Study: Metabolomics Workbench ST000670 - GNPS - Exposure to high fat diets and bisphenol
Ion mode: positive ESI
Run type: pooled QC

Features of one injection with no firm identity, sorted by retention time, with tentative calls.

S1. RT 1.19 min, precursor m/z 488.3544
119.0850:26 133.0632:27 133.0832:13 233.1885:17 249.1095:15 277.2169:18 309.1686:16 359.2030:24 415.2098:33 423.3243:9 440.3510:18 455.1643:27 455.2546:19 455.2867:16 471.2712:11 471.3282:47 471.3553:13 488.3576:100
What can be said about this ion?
Mass differences fit NH3 to 471.3282, CH4S to 440.3510. No formula scored well. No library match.

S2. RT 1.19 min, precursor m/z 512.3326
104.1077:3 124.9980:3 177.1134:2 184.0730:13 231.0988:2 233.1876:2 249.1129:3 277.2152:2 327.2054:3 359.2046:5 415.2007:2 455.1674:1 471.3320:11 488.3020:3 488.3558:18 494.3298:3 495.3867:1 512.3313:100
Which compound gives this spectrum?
Best ion formula, uncertain: C24H51NO8P+. Class: Glycerophospholipids. This scan alone may not settle the call. Confidence 0.84.
Annotated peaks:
  104.1077: C5H14NO+
  177.1134: C8H17O4+
  184.0730: C5H15NO4P+
  231.0988: C7H20O6P+
  249.1129: C14H17O4+
  277.2152: C18H29O2+
  512.3313: C24H51NO8P+ (precursor)

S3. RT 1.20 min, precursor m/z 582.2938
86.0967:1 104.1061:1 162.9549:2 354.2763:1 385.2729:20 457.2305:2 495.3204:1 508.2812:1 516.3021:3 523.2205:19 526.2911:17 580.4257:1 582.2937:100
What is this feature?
Probably LPC 20:4, C28H50NO7P, as [M+K]+. This ion alone may not settle the call. Confidence 0.86.
Annotated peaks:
  104.1061: C5H14NO+
  162.9549: C2H5KO4P+
  457.2305: C25H39KO3P+ (loss of C3H11NO4)
  495.3204: C28H48O5P+ (loss of H2KNO2)
  523.2205: C25H41KO7P+ (loss of C3H9N)
  582.2937: C28H50KNO7P+ (precursor)

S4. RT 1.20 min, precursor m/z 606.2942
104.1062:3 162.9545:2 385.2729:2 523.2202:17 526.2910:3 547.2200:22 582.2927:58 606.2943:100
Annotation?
Composition C30H50KNO7P+; not identified further. This ion alone may not settle the call.

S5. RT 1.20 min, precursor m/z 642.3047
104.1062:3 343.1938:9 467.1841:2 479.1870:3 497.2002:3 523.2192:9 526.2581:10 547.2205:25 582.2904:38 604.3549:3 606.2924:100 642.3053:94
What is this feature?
Best ion formula, uncertain: C38H44NO8+. This ion alone may not settle the call.

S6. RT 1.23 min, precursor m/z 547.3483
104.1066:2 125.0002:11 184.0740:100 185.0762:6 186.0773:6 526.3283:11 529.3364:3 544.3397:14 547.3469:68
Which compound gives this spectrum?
A weak lead: LPC 19:4, C27H48NO7P, [M+NH4]+. Confidence 0.53.
Annotated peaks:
  125.0002: C2H6O4P+
  547.3469: C27H52N2O7P+ (precursor)

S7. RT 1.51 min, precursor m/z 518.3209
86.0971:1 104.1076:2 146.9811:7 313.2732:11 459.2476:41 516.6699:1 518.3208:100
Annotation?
A weak lead: LPC 16:0, C24H50NO7P, [M+Na]+. Confidence 0.63.
Annotated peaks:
  146.9811: C2H5NaO4P+
  313.2732: C19H37O3+
  459.2476: C21H41NaO7P+ (loss of C3H9N)
  518.3208: C24H50NNaO7P+ (precursor)

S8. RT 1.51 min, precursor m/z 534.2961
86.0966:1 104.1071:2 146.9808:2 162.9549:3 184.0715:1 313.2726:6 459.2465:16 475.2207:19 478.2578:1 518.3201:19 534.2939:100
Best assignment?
Best ion formula, uncertain: C24H50KNO7P+.

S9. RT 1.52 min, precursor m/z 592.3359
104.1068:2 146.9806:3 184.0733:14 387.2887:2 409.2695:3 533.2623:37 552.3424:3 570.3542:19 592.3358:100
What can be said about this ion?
A weak lead: LPC 22:5, C30H52NO7P, [M+Na]+. Confidence 0.66.
Annotated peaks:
  104.1068: C5H14NO+
  146.9806: C2H5NaO4P+
  533.2623: C27H43NaO7P+ (loss of C3H9N)
  592.3358: C30H52NNaO7P+ (precursor)

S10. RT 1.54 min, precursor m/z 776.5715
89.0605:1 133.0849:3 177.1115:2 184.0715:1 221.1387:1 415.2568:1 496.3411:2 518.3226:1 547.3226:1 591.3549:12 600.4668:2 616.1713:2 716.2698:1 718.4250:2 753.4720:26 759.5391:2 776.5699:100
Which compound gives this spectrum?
Best ion formula, uncertain: C38H82NO14+. The call may need more than this one scan.

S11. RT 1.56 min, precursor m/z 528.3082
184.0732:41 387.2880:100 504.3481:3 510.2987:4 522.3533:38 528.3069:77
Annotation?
Best ion formula, uncertain: C27H47NO7P+. Class: Glycerophospholipids. Confidence 0.76.
Annotated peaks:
  184.0732: C5H15NO4P+
  387.2880: C25H39O3+ (loss of C2H8NO4P)
  510.2987: C27H45NO6P+ (loss of H2O)
  528.3069: C27H47NO7P+ (precursor)

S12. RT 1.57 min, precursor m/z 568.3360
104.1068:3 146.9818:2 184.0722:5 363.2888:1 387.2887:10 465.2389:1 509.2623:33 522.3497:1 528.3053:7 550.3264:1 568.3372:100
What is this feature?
Probably LPC 22:6, C30H50NO7P, as [M+H]+. This scan alone may not settle the call. Confidence 0.75.
Annotated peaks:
  104.1068: C5H14NO+
  184.0722: C5H15NO4P+
  387.2887: C25H39O3+ (loss of C5H12NO4P)
  509.2623: C27H42O7P+ (loss of C3H9N)
  528.3053: C27H47NO7P+ (loss of C3H4)
  568.3372: C30H51NO7P+ (precursor)

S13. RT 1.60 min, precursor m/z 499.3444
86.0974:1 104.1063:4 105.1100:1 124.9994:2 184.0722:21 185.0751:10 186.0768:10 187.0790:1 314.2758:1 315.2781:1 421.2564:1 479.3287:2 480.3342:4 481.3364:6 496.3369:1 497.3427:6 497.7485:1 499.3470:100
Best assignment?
Mass differences fit H2O to 481.3364. By mass alone: 104.1063 C5H14NO+. No formula scored well. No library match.

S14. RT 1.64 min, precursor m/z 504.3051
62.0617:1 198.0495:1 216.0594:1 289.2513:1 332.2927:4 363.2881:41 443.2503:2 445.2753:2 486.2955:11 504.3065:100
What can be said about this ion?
Probably LPE 20:3, C25H46NO7P, as [M+H]+. Confidence 0.84.
Annotated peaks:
  332.2927: C22H38NO+ (loss of C3H9O6P)
  363.2881: C23H39O3+ (loss of C2H8NO4P)
  486.2955: C25H45NO6P+ (loss of H2O)
  504.3065: C25H47NO7P+ (precursor)

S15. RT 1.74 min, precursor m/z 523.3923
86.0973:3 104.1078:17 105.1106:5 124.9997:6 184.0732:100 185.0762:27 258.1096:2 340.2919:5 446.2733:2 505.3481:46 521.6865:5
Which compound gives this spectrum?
A weak lead: LPC O-18:2, C26H52NO6P, [M+NH4]+. Confidence 0.53.
Annotated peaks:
  104.1078: C5H14NO+
  124.9997: C2H6O4P+
  184.0732: C5H15NO4P+

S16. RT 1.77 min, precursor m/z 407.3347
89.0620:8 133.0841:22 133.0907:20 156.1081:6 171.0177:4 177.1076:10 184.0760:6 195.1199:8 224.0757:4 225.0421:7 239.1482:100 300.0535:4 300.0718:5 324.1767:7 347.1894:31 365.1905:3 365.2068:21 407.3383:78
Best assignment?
C22H47O6+; most likely C22H46O6 as [M+H]+. No structure assigned. Class: Organooxygen compounds. This scan alone may not settle the call. Confidence 0.84.
Annotated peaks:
  239.1482: C10H23O6+ (loss of C12H24)
  407.3383: C22H47O6+ (precursor)
Structure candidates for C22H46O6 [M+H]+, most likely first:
  Laureth-5, CCCCCCCCCCCCOCCOCCOCCOCCOCCO, p=0.30
  other, p=0.70

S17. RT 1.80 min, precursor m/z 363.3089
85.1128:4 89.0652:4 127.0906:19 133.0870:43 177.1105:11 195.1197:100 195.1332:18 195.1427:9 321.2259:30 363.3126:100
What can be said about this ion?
Best ion formula, uncertain: C20H43O5+. This ion alone may not settle the call.

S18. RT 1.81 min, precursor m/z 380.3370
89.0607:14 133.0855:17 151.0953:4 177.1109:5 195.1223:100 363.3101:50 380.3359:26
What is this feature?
[M+NH4]+ of C20H42O5; probably 3,6,9,12-Tetraoxatetracosan-1-ol, CCCCCCCCCCCCOCCOCCOCCOCCO or a near isomer. Confidence 0.79.
Annotated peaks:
  195.1223: C8H19O5+ (loss of C12H27N)
  363.3101: C20H43O5+ (loss of NH3)
  380.3359: C20H46NO5+ (precursor)
Structure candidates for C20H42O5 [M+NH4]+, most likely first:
  3,6,9,12-Tetraoxatetracosan-1-ol, CCCCCCCCCCCCOCCOCCOCCOCCO, p=0.79
  2-[2-[2-[2-(3-methylundecoxy)ethoxy]ethoxy]ethoxy]ethanol, CCCCCCCCC(C)CCOCCOCCOCCOCCO, p=0.04
  other, p=0.17

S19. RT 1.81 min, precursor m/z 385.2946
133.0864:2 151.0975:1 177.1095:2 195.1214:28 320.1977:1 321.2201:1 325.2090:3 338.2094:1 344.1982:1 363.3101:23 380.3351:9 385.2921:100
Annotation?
[M+Na]+ of C20H42O5; probably 3,6,9,12-Tetraoxatetracosan-1-ol, CCCCCCCCCCCCOCCOCCOCCOCCO or a near isomer.

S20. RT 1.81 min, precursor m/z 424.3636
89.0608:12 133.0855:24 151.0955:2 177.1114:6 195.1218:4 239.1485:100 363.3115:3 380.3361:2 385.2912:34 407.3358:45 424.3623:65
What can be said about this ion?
[M+NH4]+ of C22H46O6; probably Laureth-5, CCCCCCCCCCCCOCCOCCOCCOCCOCCO or a near isomer. Class: Organooxygen compounds. Confidence 0.77.
Annotated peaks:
  195.1218: C8H19O5+
  239.1485: C10H23O6+ (loss of C12H27N)
  407.3358: C22H47O6+ (loss of NH3)
  424.3623: C22H50NO6+ (precursor)
Structure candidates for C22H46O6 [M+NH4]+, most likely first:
  Laureth-5, CCCCCCCCCCCCOCCOCCOCCOCCOCCO, p=0.77
  CCCCCCCCCCC(C)OCCOCCOCCOCCOCCO, p=0.04
  other, p=0.19

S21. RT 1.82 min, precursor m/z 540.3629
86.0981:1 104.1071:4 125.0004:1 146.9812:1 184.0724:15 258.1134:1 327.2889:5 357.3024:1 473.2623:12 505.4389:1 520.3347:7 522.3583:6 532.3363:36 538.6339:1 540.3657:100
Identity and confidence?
Composition C26H55NO8P+; not identified further. This scan alone may not settle the call.

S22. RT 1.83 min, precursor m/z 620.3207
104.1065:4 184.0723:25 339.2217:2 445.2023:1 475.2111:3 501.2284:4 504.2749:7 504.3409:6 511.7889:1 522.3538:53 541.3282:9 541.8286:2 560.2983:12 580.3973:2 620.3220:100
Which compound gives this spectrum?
Mass differences fit C2H4O2 to 560.2983. By mass alone: 104.1065 C5H14NO+. No formula scored well. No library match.

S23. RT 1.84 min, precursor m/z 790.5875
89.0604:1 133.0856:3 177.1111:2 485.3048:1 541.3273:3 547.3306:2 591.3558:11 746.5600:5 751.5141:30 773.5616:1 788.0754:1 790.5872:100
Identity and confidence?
Best ion formula, uncertain: C39H84NO14+. The call may need more than this one scan.

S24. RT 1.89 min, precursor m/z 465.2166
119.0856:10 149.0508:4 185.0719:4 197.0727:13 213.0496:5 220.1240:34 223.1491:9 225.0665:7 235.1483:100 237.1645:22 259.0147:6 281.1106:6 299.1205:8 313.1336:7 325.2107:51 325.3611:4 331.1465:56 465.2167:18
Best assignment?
By mass alone: 119.0856 C9H11+. Candidate ion formulas, none certain: C28H34O4P+ 0.16. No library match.

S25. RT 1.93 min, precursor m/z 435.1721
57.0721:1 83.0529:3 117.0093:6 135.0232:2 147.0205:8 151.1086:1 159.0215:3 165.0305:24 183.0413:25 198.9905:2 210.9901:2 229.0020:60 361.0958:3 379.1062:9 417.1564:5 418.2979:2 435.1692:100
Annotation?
Best ion formula, uncertain: C24H29NaO4P+. Possibly formed in the source. Confidence 0.76.
Annotated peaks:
  229.0020: C10H7NaO3P+
  361.0958: C20H19NaO3P+ (loss of C4H10O)
  379.1062: C20H21NaO4P+ (loss of C4H8)
  417.1564: C24H27NaO3P+ (loss of H2O)
  435.1692: C24H29NaO4P+ (precursor)
